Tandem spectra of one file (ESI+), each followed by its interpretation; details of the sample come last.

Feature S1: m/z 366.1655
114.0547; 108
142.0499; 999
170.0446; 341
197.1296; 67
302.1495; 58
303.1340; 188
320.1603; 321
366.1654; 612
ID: Best ion formula, uncertain: C17H24N3O6+. A better scan would help confirm this. Confidence 0.72. Observed at 482 s.
Assigned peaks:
- m/z 114.0547 C5H8NO2+
- m/z 142.0499 C6H8NO3+
- m/z 170.0446 C7H8NO4+
- m/z 302.1495 C16H20N3O3+ (CH2O2 + H2O lost)
- m/z 303.1340 C16H19N2O4+ (CH5NO2 lost)
- m/z 320.1603 C16H22N3O4+ (CH2O2 lost)
- m/z 366.1654 C17H24N3O6+ (precursor)
Structure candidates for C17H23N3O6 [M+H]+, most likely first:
- 0.08 Ala-Phe-Glu, CC(N)C(=O)NC(Cc1ccccc1)C(=O)NC(CCC(=O)O)C(=O)O
- 0.04 Phe-Ala-Glu, CC(NC(=O)C(N)Cc1ccccc1)C(=O)NC(CCC(=O)O)C(=O)O
- 0.88 not listed

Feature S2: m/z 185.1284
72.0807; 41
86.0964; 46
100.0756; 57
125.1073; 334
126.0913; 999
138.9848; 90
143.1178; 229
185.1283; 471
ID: [M+H]+ of C9H16N2O2, probably N-[3-(2-oxopyrrolidin-1-yl)propyl]acetamide, CC(=O)NCCCN1CCCC1=O. Confidence 0.74. Observed at 475 s.
Assigned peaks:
- m/z 72.0807 C4H10N+
- m/z 86.0964 C5H12N+ (C4H5NO2 lost)
- m/z 100.0756 C5H10NO+ (C4H7NO lost)
- m/z 125.1073 C7H13N2+ (C2H4O2 lost)
- m/z 126.0913 C7H12NO+ (piece *CCCN1CCCC1=O)
- m/z 143.1178 C7H15N2O+ (C2H2O lost)
- m/z 185.1283 C9H17N2O2+ (precursor)
Structure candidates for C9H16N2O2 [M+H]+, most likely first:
- 0.74 N-[3-(2-oxopyrrolidin-1-yl)propyl]acetamide, CC(=O)NCCCN1CCCC1=O
- 0.26 not listed

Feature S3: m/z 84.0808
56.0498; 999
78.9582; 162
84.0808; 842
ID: Likely formula C5H9N ([M+H]+, ion C5H10N+). A better scan would help confirm this. Confidence 0.91. Observed at 481 s.
Assigned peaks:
- m/z 56.0498 C3H6N+ (C2H4 lost)
- m/z 84.0808 C5H10N+ (precursor)
Structure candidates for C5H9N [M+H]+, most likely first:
- 0.29 Pentanenitrile, CCCCC#N
- 0.05 2-Methylbutyronitrile, CCC(C)C#N
- 0.03 1-methyl-1-azaspiro[2.2]pentane, CN1CC12CC2
- 0.63 not listed

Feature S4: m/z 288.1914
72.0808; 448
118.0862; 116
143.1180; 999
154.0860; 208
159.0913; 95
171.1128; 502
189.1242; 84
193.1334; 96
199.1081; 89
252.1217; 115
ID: [M+H]+ of C13H25N3O4; a weak lead is Ala-Val-Val, CC(N)C(=O)NC(C(=O)NC(C(=O)O)C(C)C)C(C)C or something close to it. Confidence 0.67. Observed at 486 s.
Assigned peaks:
- m/z 72.0808 C4H10N+
- m/z 118.0862 C5H12NO2+
- m/z 143.1180 C7H15N2O+
- m/z 154.0860 C8H12NO2+
- m/z 159.0913 C10H11N2+
- m/z 171.1128 C8H15N2O2+
- m/z 189.1242 C8H17N2O3+ (C5H9NO lost)
- m/z 193.1334 C11H17N2O+ (C2H9NO3 lost)
- m/z 199.1081 C9H15N2O3+ (C4H11NO lost)
Structure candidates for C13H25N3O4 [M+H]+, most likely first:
- 0.67 Ala-Val-Val, CC(N)C(=O)NC(C(=O)NC(C(=O)O)C(C)C)C(C)C
- 0.33 not listed

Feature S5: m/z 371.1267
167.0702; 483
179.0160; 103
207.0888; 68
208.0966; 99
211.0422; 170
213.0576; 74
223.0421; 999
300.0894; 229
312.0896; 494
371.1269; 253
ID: Tentative formulas, best first: C16H23N2O6S+ 0.59. The first would be C16H22N2O6S as [M+H]+. If C16H23N2O6S+: assigned ions: 312.0896 C14H18NO5S+, 300.0894 C13H18NO5S+, 223.0421 C11H11O3S+, 213.0576 C10H13O3S+, 211.0422 C10H11O3S+, 208.0966 C11H14NO3+, 179.0160 C9H7O2S+, 167.0702 C9H11O3+. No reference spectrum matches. Observed at 472 s.

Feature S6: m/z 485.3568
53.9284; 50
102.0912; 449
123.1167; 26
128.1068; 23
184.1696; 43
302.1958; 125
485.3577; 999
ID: [M+H]+ of C26H48N2O6, probably CC1(C)CC(OC(=O)CCC(=O)OC2CC(C)(C)N(CCO)C(C)(C)C2)CC(C)(C)N1CCO. Class: Piperidines. Confidence 0.71. Observed at 471 s.
Assigned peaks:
- m/z 102.0912 C5H12NO+
- m/z 123.1167 C9H15+
- m/z 128.1068 C7H14NO+
- m/z 184.1696 C11H22NO+ (piece *C1CC(C)(C)N(CCO)C(C)(C)C1)
- m/z 302.1958 C15H28NO5+ (piece *OC(=O)CCC(=O)OC1CC(C)(C)N(CCO)C(C)(C)C1)
- m/z 485.3577 C26H49N2O6+ (precursor)
Structure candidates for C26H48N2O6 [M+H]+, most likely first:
- 0.71 CC1(C)CC(OC(=O)CCC(=O)OC2CC(C)(C)N(CCO)C(C)(C)C2)CC(C)(C)N1CCO
- 0.04 CCON1C(C)(C)CC(OC(=O)CCC(=O)OC2CC(C)(C)N(OCC)C(C)(C)C2)CC1(C)C
- 0.25 not listed

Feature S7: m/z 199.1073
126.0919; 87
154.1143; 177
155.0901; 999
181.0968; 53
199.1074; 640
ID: Ion formula C9H15N2O3+; adduct and structure open. A better scan would help confirm this. Some main peaks are unassigned, so the spectrum may be mixed. Observed at 492 s.

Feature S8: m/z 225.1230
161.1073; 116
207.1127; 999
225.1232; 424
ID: Likely formula C11H16N2O3 ([M+H]+, ion C11H17N2O3+). A better scan would help confirm this. Confidence 0.84. Observed at 484 s.
Assigned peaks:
- m/z 161.1073 C10H13N2+ (CH2O2 + H2O lost)
- m/z 207.1127 C11H15N2O2+ (H2O lost)
- m/z 225.1232 C11H17N2O3+ (precursor)

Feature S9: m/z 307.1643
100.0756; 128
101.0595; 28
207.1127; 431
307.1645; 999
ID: Tentative formulas, best first: C16H23N2O4+ 0.69. The first would be C16H22N2O4 as [M+H]+. If C16H23N2O4+: fragments: 207.1127 C11H15N2O2+, 101.0595 C5H9O2+, 100.0756 C5H10NO+. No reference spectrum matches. Observed at 471 s.

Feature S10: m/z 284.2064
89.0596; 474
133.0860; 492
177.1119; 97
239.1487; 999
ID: Tentatively 3,6,9,12,15-Pentaoxaheptadecan-1-ol, CCOCCOCCOCCOCCOCCO (C12H26O6, [M+NH4]+). Class: Organooxygen compounds. Confidence 0.54. Observed at 483 s.
Assigned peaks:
- m/z 89.0596 C4H9O2+
- m/z 133.0860 C6H13O3+
- m/z 239.1487 C10H23O6+ (C2H7N lost)
Structure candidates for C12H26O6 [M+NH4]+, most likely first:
- 0.54 3,6,9,12,15-Pentaoxaheptadecan-1-ol, CCOCCOCCOCCOCCOCCO
- 0.46 not listed

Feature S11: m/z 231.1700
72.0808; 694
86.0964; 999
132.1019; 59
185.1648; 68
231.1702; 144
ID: [M+H]+ of C11H22N2O3; a weak lead is ValylIsoleucine, CCC(C)C(NC(=O)C(N)C(C)C)C(=O)O or something close to it. Class: Carboxylic acids and derivatives. Confidence 0.55. Observed at 485 s.
Assigned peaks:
- m/z 72.0808 C4H10N+
- m/z 86.0964 C5H12N+
- m/z 132.1019 C6H14NO2+ (C5H9NO lost)
- m/z 185.1648 C10H21N2O+ (CH2O2 lost)
- m/z 231.1702 C11H23N2O3+ (precursor)

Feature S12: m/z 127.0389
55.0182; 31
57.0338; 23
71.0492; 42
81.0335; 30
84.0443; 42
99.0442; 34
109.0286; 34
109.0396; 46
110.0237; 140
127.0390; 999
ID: Ion formula C6H7O3+; adduct and structure open. Observed at 482 s.

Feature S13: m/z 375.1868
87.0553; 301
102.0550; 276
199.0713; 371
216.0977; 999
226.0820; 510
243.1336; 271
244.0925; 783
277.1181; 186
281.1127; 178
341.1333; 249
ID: [M+H]+ of C15H26N4O7; a weak lead is Asn-Glu-Ile, CCC(C)C(NC(=O)C(CCC(=O)O)NC(=O)C(N)CC(N)=O)C(=O)O or something close to it. Confidence 0.51. Observed at 478 s.
Assigned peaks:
- m/z 87.0553 C3H7N2O+
- m/z 102.0550 C4H8NO2+
- m/z 199.0713 C8H11N2O4+
- m/z 216.0977 C8H14N3O4+
- m/z 226.0820 C9H12N3O4+
- m/z 243.1336 C11H19N2O4+
- m/z 244.0925 C9H14N3O5+
- m/z 277.1181 C14H17N2O4+ (CH10N2O3 lost)
- m/z 281.1127 C13H17N2O5+ (C2H10N2O2 lost)
Structure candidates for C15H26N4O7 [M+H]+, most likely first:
- 0.33 Asn-Glu-Ile, CCC(C)C(NC(=O)C(CCC(=O)O)NC(=O)C(N)CC(N)=O)C(=O)O
- 0.03 Asn-Glu-Leu, CC(C)CC(NC(=O)C(CCC(=O)O)NC(=O)C(N)CC(N)=O)C(=O)O
- 0.64 not listed

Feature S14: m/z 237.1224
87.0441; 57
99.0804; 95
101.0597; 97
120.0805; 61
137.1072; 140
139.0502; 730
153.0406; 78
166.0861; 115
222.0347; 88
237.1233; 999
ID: Best ion formula, uncertain: C12H17N2O3+. A better scan would help confirm this. Confidence 0.79. Observed at 492 s.
Assigned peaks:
- m/z 87.0441 C4H7O2+
- m/z 99.0804 C6H11O+
- m/z 101.0597 C5H9O2+
- m/z 120.0805 C8H10N+
- m/z 137.1072 C8H13N2+
- m/z 139.0502 C6H7N2O2+ (C6H10O lost)
- m/z 166.0861 C9H12NO2+ (C3H5NO lost)
- m/z 237.1233 C12H17N2O3+ (precursor)

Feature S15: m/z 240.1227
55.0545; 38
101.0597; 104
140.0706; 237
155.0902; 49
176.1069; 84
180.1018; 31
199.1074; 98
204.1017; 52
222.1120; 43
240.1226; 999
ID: Best ion formula, uncertain: C12H18NO4+. Confidence 0.51. Observed at 490 s.
Assigned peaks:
- m/z 55.0545 C4H7+
- m/z 101.0597 C5H9O2+
- m/z 140.0706 C7H10NO2+
- m/z 176.1069 C11H14NO+ (CH2O2 + H2O lost)
- m/z 180.1018 C10H14NO2+ (C2H4O2 lost)
- m/z 204.1017 C12H14NO2+ (2 H2O lost)
- m/z 222.1120 C12H16NO3+ (H2O lost)
- m/z 240.1226 C12H18NO4+ (precursor)

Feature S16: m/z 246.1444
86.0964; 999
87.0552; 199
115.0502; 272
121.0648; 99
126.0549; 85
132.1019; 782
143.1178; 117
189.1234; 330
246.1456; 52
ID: [M+H]+ of C10H19N3O4; a weak lead is Gly-Gly-Leu, CC(C)CC(NC(=O)CNC(=O)CN)C(=O)O or something close to it. Class: Carboxylic acids and derivatives. Confidence 0.61. Observed at 473 s.
Assigned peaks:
- m/z 86.0964 C5H12N+
- m/z 87.0552 C3H7N2O+
- m/z 115.0502 C4H7N2O2+
- m/z 121.0648 C8H9O+
- m/z 126.0549 C6H8NO2+
- m/z 132.1019 C6H14NO2+
- m/z 143.1178 C7H15N2O+
- m/z 189.1234 C8H17N2O3+ (C2H3NO lost)
- m/z 246.1456 C10H20N3O4+ (precursor)
Structure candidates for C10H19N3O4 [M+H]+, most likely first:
- 0.61 Gly-Gly-Leu, CC(C)CC(NC(=O)CNC(=O)CN)C(=O)O
- 0.04 Gly-Gly-Ile, CCC(C)C(NC(=O)CNC(=O)CN)C(=O)O
- 0.35 not listed

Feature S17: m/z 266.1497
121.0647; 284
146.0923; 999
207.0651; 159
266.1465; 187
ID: Best ion formula, uncertain: C13H20N3O3+. Confidence 0.71. Observed at 489 s.
Assigned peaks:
- m/z 121.0647 C8H9O+
- m/z 146.0923 C5H12N3O2+

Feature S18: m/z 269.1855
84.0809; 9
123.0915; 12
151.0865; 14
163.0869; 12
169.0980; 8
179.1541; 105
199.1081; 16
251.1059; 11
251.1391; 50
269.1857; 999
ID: Best ion formula, uncertain: C14H25N2O3+. Confidence 0.51. Observed at 464 s.
Assigned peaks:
- m/z 84.0809 C5H10N+
- m/z 123.0915 C7H11N2+
- m/z 151.0865 C8H11N2O+
- m/z 169.0980 C8H13N2O2+
- m/z 179.1541 C11H19N2+ (C3H6O3 lost)
- m/z 199.1081 C9H15N2O3+ (C5H10 lost)
- m/z 269.1857 C14H25N2O3+ (precursor)

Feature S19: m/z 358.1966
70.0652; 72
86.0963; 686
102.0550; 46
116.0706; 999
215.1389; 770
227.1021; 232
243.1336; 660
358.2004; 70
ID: [M+H]+ of C16H27N3O6; a weak lead is Ile-Glu-Pro, CCC(C)C(N)C(=O)NC(CCC(=O)O)C(=O)N1CCCC1C(=O)O or something close to it. Class: Carboxylic acids and derivatives. Confidence 0.52. Observed at 477 s.
Assigned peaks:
- m/z 70.0652 C4H8N+
- m/z 86.0963 C5H12N+
- m/z 102.0550 C4H8NO2+
- m/z 116.0706 C5H10NO2+
- m/z 215.1389 C10H19N2O3+
- m/z 227.1021 C10H15N2O4+
- m/z 243.1336 C11H19N2O4+
- m/z 358.2004 C16H28N3O6+ (precursor)
Structure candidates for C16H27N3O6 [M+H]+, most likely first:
- 0.26 Ile-Glu-Pro, CCC(C)C(N)C(=O)NC(CCC(=O)O)C(=O)N1CCCC1C(=O)O
- 0.08 Leu-Glu-Pro, CC(C)CC(N)C(=O)NC(CCC(=O)O)C(=O)N1CCCC1C(=O)O
- 0.66 not listed

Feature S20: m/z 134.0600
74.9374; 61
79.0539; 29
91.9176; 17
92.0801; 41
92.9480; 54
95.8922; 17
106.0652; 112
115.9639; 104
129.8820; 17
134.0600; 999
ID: Ion formula C8H8NO+; adduct and structure open. Observed at 471 s.

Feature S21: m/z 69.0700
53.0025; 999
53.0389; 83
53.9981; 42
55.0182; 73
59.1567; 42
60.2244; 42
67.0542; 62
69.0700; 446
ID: Best ion formula, uncertain: C5H9+. Observed at 486 s.

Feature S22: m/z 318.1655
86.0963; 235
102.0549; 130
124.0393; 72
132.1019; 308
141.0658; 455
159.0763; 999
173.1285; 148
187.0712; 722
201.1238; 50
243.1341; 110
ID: [M+H]+ of C13H23N3O6; a weak lead is Gly-Glu-Leu, CC(C)CC(NC(=O)C(CCC(=O)O)NC(=O)CN)C(=O)O or something close to it. Confidence 0.51. Observed at 479 s.
Assigned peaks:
- m/z 86.0963 C5H12N+
- m/z 102.0549 C4H8NO2+
- m/z 124.0393 C6H6NO2+
- m/z 132.1019 C6H14NO2+
- m/z 141.0658 C6H9N2O2+
- m/z 159.0763 C6H11N2O3+
- m/z 173.1285 C8H17N2O2+
- m/z 187.0712 C7H11N2O4+
- m/z 201.1238 C9H17N2O3+
- m/z 243.1341 C11H19N2O4+ (C2H5NO2 lost)
Structure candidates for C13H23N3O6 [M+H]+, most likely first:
- 0.33 Gly-Glu-Leu, CC(C)CC(NC(=O)C(CCC(=O)O)NC(=O)CN)C(=O)O
- 0.09 Gly-Glu-Ile, CCC(C)C(NC(=O)C(CCC(=O)O)NC(=O)CN)C(=O)O
- 0.58 not listed

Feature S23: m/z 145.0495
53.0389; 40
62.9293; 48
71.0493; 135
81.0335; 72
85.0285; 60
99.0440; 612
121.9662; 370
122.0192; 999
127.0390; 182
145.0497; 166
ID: Ion formula C6H9O4+; adduct and structure open. Some main peaks are unassigned, so the spectrum may be mixed. Observed at 486 s.

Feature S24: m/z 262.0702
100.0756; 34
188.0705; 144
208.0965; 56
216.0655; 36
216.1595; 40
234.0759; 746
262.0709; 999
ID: Mass differences fit CO to 234.0759, C2H2O3 to 188.0705. Tentative formulas, best first: C13H12NO5+ 0.89. The first would be C13H11NO5 as [M+H]+. If C13H12NO5+: main product ions: 234.0759 C12H12NO4+, 216.0655 C12H10NO3+, 188.0705 C11H10NO2+. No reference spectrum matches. Observed at 491 s.

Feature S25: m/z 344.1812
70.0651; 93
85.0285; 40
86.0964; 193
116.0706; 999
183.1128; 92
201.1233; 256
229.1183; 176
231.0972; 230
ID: [M+H]+ of C15H25N3O6; a weak lead is Leu-Asp-Pro, CC(C)CC(N)C(=O)NC(CC(=O)O)C(=O)N1CCCC1C(=O)O or something close to it. Class: Polypeptides. Confidence 0.52. Observed at 467 s.
Assigned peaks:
- m/z 70.0651 C4H8N+
- m/z 85.0285 C4H5O2+
- m/z 86.0964 C5H12N+
- m/z 116.0706 C5H10NO2+
- m/z 183.1128 C9H15N2O2+
- m/z 201.1233 C9H17N2O3+
- m/z 229.1183 C10H17N2O4+
- m/z 231.0972 C9H15N2O5+
Structure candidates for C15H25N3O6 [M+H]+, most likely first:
- 0.18 Ile-Asp-Pro, CCC(C)C(N)C(=O)NC(CC(=O)O)C(=O)N1CCCC1C(=O)O
- 0.17 Leu-Asp-Pro, CC(C)CC(N)C(=O)NC(CC(=O)O)C(=O)N1CCCC1C(=O)O
- 0.65 not listed

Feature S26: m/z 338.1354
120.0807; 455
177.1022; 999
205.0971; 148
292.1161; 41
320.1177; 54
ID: Best ion formula, uncertain: C15H20N3O6+. Confidence 0.54. Observed at 470 s.
Assigned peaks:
- m/z 120.0807 C8H10N+
- m/z 177.1022 C10H13N2O+
- m/z 205.0971 C11H13N2O2+
Structure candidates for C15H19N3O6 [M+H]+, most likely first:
- 0.22 Gly-Phe-Asp, NCC(=O)NC(Cc1ccccc1)C(=O)NC(CC(=O)O)C(=O)O
- 0.05 Phe-Gly-Asp, NC(Cc1ccccc1)C(=O)NCC(=O)NC(CC(=O)O)C(=O)O
- 0.73 not listed

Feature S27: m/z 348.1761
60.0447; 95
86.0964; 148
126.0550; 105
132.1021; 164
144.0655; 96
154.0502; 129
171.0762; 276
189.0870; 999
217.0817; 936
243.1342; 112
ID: [M+H]+ of C14H25N3O7; a weak lead is Ser-Glu-Ile, CCC(C)C(NC(=O)C(CCC(=O)O)NC(=O)C(N)CO)C(=O)O or something close to it. Confidence 0.52. Observed at 483 s.
Assigned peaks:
- m/z 60.0447 C2H6NO+
- m/z 86.0964 C5H12N+
- m/z 126.0550 C6H8NO2+
- m/z 132.1021 C6H14NO2+
- m/z 144.0655 C6H10NO3+
- m/z 154.0502 C7H8NO3+
- m/z 171.0762 C7H11N2O3+
- m/z 189.0870 C7H13N2O4+
- m/z 217.0817 C8H13N2O5+
- m/z 243.1342 C11H19N2O4+
Structure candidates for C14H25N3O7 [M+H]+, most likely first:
- 0.24 Ser-Glu-Leu, CC(C)CC(NC(=O)C(CCC(=O)O)NC(=O)C(N)CO)C(=O)O
- 0.07 Ser-Glu-Ile, CCC(C)C(NC(=O)C(CCC(=O)O)NC(=O)C(N)CO)C(=O)O
- 0.69 not listed

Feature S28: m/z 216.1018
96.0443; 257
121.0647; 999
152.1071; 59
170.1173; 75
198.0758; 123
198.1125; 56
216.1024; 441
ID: Best ion formula, uncertain: C13H14NO2+. Confidence 0.88. Observed at 474 s.
Assigned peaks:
- m/z 96.0443 C5H6NO+
- m/z 121.0647 C8H9O+ (C5H5NO lost)
- m/z 216.1024 C13H14NO2+ (precursor)

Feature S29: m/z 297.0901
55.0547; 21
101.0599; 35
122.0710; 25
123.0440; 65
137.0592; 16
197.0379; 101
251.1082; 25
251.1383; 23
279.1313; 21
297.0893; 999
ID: Best ion formula, uncertain: C13H17N2O4S+. Confidence 0.53. Observed at 474 s.
Assigned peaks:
- m/z 55.0547 C4H7+
- m/z 101.0599 C5H9O2+
- m/z 123.0440 C7H7O2+
- m/z 137.0592 C8H9O2+
- m/z 197.0379 C8H9N2O2S+
- m/z 297.0893 C13H17N2O4S+ (precursor)

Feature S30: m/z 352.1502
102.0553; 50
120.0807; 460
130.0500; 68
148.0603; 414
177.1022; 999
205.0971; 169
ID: [M+H]+ of C16H21N3O6; a weak lead is Gly-Phe-Glu, NCC(=O)NC(Cc1ccccc1)C(=O)NC(CCC(=O)O)C(=O)O or something close to it. Class: Carboxylic acids and derivatives. Confidence 0.63. Observed at 477 s.
Assigned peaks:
- m/z 102.0553 C4H8NO2+
- m/z 120.0807 C8H10N+
- m/z 130.0500 C5H8NO3+
- m/z 148.0603 C5H10NO4+
- m/z 177.1022 C10H13N2O+
- m/z 205.0971 C11H13N2O2+
Structure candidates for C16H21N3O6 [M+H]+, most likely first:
- 0.63 Gly-Phe-Glu, NCC(=O)NC(Cc1ccccc1)C(=O)NC(CCC(=O)O)C(=O)O
- 0.03 Phe-Gly-Glu, NC(Cc1ccccc1)C(=O)NCC(=O)NC(CCC(=O)O)C(=O)O
- 0.34 not listed

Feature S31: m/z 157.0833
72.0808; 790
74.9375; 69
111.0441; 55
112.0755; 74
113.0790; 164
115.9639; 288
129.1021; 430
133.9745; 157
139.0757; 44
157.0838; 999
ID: Small ions: 112.0755 C6H10NO+, 111.0441 C6H7O2+. No formula scored well. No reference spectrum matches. Observed at 476 s.

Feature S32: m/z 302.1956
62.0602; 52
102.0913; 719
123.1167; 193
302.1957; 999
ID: Tentatively CC1(C)CC(OC(=O)CCC(=O)O)CC(C)(C)N1CCO (C15H27NO5, [M+H]+). Confidence 0.65. Observed at 467 s.
Assigned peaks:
- m/z 62.0602 C2H8NO+
- m/z 102.0913 C5H12NO+
- m/z 123.1167 C9H15+
- m/z 302.1957 C15H28NO5+ (precursor)
Structure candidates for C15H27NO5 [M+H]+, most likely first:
- 0.65 CC1(C)CC(OC(=O)CCC(=O)O)CC(C)(C)N1CCO
- 0.05 CC1(C)CC(O)CC(C)(C)N1CCOC(=O)CCC(=O)O
- 0.04 CCON1C(C)(C)CC(OC(=O)CCC(=O)O)CC1(C)C
- 0.03 CC(O)N1C(C)(C)CC(OC(=O)CCC(=O)O)CC1(C)C
- 0.23 not listed

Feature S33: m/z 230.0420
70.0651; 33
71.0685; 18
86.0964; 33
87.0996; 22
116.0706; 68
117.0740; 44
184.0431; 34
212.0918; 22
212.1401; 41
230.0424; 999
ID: Ion formula C10H9NNaO4+; adduct and structure open. Another ion of the same compound would help confirm this. Observed at 469 s.

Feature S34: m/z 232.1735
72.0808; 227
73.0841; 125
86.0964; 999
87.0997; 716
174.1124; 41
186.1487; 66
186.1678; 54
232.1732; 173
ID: [M+H]+ of C11H22N2O3; a weak lead is ValylIsoleucine, CCC(C)C(NC(=O)C(N)C(C)C)C(=O)O or something close to it. Class: Carboxylic acids and derivatives. The selected precursor is its M+1 isotope peak. Confidence 0.51. Observed at 484 s.

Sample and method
Source: Homo sapiens
Preparation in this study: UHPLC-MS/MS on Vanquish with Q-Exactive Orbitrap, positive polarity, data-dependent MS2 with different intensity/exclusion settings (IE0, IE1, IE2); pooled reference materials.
This injection: extract: wet; treatment: vegan diet; material: stool; method: LC-MS/MS positive, data-dependent MS2 setting IE0
Title: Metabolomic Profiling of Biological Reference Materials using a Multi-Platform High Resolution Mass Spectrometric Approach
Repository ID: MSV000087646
